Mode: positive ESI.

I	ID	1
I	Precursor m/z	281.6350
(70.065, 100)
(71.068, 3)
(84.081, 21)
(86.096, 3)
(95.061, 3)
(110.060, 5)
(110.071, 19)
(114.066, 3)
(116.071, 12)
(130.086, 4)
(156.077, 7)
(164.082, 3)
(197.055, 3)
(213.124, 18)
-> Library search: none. No formula scored well. By mass alone: 70.065 C4H8N+. Elutes at 1.1 min.

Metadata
Source: Mus musculus
Acquired on: Q Exactive
Material: feces
Method: Q Exactive
Strain: C57BL/6J
Project: Hyperglycemic Gut Antibiotic Resilience
